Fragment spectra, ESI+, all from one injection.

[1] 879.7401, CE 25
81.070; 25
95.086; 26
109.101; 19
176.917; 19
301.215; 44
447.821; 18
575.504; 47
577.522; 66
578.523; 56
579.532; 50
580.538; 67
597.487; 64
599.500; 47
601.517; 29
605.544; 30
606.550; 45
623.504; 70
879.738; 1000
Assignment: C55H100NaO6+; most likely C55H100O6 as [M+Na]+. No structure assigned. A better scan would help confirm this. RT = 31 s.
Peak formulas, by exact mass: 879.738: precursor; 623.504: C39H68NaO4+; 601.517: C37H70NaO4+; 599.500: C37H68NaO4+; 579.532: C35H72NaO4+; 577.522: C37H69O4+; 301.215: C18H30NaO2+; 109.101: C8H13+; 95.086: C7H11+; 81.070: C6H9+

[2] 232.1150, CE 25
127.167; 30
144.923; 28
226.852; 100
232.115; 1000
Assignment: Composition C8H19NNaO5+; not identified further. Another ion of the same compound would help confirm this. RT = 31 s

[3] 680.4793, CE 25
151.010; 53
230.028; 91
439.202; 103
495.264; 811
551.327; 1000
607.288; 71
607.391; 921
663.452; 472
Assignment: [M+NH4]+ of C42H63O4P; probably Tris(2,4-di-tert-butylphenyl)phosphate, CC(C)(C)c1ccc(OP(=O)(Oc2ccc(C(C)(C)C)cc2C(C)(C)C)Oc2ccc(C(C)(C)C)cc2C(C)(C)C)c(C(C)(C)C)c1 or a near isomer. RT = 32 s.
Peak formulas, by exact mass: 663.452: C42H64O4P+ loss of NH3; 607.391: C38H56O4P+ loss of C4H11N; 551.327: C34H48O4P+
Chance of each structure for C42H63O4P [M+NH4]+: Tris(2,4-di-tert-butylphenyl)phosphate, CC(C)(C)c1ccc(OP(=O)(Oc2ccc(C(C)(C)C)cc2C(C)(C)C)Oc2ccc(C(C)(C)C)cc2C(C)(C)C)c(C(C)(C)C)c1 (0.36); tris(3,5-ditert-butylphenyl) phosphate, CC(C)(C)c1cc(OP(=O)(Oc2cc(C(C)(C)C)cc(C(C)(C)C)c2)Oc2cc(C(C)(C)C)cc(C(C)(C)C)c2)cc(C(C)(C)C)c1 (0.04); something else (0.60)

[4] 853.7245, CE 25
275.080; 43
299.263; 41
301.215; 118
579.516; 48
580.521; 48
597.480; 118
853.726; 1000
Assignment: Tentative composition C55H97O6+. A better scan would help confirm this. RT = 33 s

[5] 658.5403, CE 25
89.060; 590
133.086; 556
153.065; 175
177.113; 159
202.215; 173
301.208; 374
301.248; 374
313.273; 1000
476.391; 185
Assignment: C41H72NO5+; most likely C41H68O5 as [M+NH4]+. No structure assigned. A better scan would help confirm this. RT = 33 s.
Peak formulas, by exact mass: 313.273: C19H37O3+

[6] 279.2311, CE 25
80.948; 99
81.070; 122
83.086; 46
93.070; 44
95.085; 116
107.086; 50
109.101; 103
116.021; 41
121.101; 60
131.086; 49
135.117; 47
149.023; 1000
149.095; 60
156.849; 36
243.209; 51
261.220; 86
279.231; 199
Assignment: Composition C18H31O2+; not identified further. The spectrum may be mixed. RT = 34 s

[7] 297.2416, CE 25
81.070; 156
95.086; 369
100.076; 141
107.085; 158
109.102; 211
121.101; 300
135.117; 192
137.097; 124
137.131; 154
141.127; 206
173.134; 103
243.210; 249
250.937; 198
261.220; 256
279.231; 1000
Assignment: Composition C18H33O3+; not identified further. RT = 34 s

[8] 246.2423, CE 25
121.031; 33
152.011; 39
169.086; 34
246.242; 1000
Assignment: Tentative composition C14H32NO2+. RT = 34 s

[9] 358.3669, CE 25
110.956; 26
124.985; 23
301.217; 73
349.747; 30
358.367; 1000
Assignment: Tentative composition C22H48NO2+. RT = 35 s

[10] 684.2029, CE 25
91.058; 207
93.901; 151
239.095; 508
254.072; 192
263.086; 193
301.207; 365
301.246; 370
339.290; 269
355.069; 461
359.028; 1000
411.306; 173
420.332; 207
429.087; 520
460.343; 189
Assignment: Reads as siloxane background ion. RT = 36 s

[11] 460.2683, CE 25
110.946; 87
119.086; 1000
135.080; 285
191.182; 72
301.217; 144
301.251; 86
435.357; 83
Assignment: Tentative composition C26H38NO6+. RT = 36 s.
Peak formulas, by exact mass: 301.217: C20H29O2+; 135.080: C9H11O+; 119.086: C9H11+

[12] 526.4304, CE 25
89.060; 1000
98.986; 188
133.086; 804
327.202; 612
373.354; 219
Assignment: Tentative composition C27H60NO8+. RT = 37 s.
Peak formulas, by exact mass: 327.202: C14H31O8+
Chance of each structure for C27H56O8 [M+NH4]+: CCCCCCCCCCCCCOCCOCCOCCOCCOCCOCCOCCO (0.11); something else (0.89)

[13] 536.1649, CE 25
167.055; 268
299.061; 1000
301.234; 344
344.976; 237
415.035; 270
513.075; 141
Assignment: Reads as siloxane background ion. RT = 38 s

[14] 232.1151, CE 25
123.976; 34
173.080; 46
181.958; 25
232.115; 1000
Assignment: Tentative composition C8H19NNaO5+. Another ion of the same compound would help confirm this. RT = 40 s

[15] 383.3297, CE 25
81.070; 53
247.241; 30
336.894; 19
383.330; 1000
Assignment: Tentative composition C27H43O+. RT = 40 s.
Peak formulas, by exact mass: 383.330: precursor; 81.070: C6H9+
Chance of each structure for C27H42O [M+H]+: 3,5-cholestadien-7-one, CC(C)CCCC(C)C1CCC2C3C(=O)C=C4C=CCCC4(C)C3CCC12C (0.30); something else (0.70)

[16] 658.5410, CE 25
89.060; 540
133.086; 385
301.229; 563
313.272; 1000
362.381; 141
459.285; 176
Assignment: Composition C41H72NO5+; not identified further. A better scan would help confirm this. RT = 41 s

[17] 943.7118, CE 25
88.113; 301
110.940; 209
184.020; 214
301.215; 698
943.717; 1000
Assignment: Tentative composition C59H100KO6+. Another ion of the same compound would help confirm this. RT = 41 s

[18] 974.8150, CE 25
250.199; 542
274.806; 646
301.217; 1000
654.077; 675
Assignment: C63H108NO6+; most likely C63H104O6 as [M+NH4]+. No structure assigned. RT = 41 s

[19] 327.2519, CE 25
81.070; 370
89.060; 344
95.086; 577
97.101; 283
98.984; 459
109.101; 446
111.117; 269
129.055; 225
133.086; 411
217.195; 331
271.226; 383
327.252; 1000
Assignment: Tentative composition C19H35O4+. RT = 42 s.
Peak formulas, by exact mass: 327.252: precursor; 217.195: C16H25+; 129.055: C6H9O3+; 111.117: C8H15+; 109.101: C8H13+; 97.101: C7H13+; 95.086: C7H11+; 81.070: C6H9+

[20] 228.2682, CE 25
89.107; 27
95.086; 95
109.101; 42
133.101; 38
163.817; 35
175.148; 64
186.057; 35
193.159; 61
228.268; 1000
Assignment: Composition C15H34N+; not identified further. A better scan would help confirm this. The spectrum may be mixed. RT = 42 s

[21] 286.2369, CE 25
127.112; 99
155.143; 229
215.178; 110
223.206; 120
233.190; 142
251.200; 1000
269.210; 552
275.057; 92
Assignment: C16H32NO3+; most likely C16H28O3 as [M+NH4]+. No structure assigned. RT = 44 s

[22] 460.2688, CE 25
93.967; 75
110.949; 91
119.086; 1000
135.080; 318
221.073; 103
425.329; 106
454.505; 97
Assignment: Tentative composition C26H38NO6+. A better scan would help confirm this. RT = 44 s.
Peak formulas, by exact mass: 135.080: C9H11O+; 119.086: C9H11+

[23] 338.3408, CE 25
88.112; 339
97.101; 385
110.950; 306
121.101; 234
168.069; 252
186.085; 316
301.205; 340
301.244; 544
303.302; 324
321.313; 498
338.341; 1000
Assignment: Tentative composition C22H44NO+. RT = 44 s

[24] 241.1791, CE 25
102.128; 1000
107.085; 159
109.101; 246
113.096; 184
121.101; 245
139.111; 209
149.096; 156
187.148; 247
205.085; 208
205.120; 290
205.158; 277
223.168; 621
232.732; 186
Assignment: Composition C14H25O3+; not identified further. Another ion of the same compound would help confirm this. The spectrum may be mixed. RT = 45 s

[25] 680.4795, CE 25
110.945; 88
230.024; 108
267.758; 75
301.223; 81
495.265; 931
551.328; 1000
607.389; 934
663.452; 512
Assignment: [M+NH4]+ of C42H63O4P; probably Tris(2,4-di-tert-butylphenyl)phosphate, CC(C)(C)c1ccc(OP(=O)(Oc2ccc(C(C)(C)C)cc2C(C)(C)C)Oc2ccc(C(C)(C)C)cc2C(C)(C)C)c(C(C)(C)C)c1 or a near isomer. Likely class: Organic phosphoric acids and derivatives. RT = 46 s.
Peak formulas, by exact mass: 551.328: C34H48O4P+; 495.265: C30H40O4P+
Chance of each structure for C42H63O4P [M+NH4]+: Tris(2,4-di-tert-butylphenyl)phosphate, CC(C)(C)c1ccc(OP(=O)(Oc2ccc(C(C)(C)C)cc2C(C)(C)C)Oc2ccc(C(C)(C)C)cc2C(C)(C)C)c(C(C)(C)C)c1 (0.35); tris(3,5-ditert-butylphenyl) phosphate, CC(C)(C)c1cc(OP(=O)(Oc2cc(C(C)(C)C)cc(C(C)(C)C)c2)Oc2cc(C(C)(C)C)cc(C(C)(C)C)c2)cc(C(C)(C)C)c1 (0.04); something else (0.61)

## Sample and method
Organism or sample type: Mus musculus
Acquired on: Thermo Q Exactive Plus Orbitrap
Run details: treatment: 24 h fasting then N-acetylcysteine; material: liver; genotype: wild type; time: 3 h NAC; method: positive mode, reversed phase C18; chromatography: Reversed phase; ACQUITY UPLC CSH C18 (100 x 2.1mm,1.7um)
Data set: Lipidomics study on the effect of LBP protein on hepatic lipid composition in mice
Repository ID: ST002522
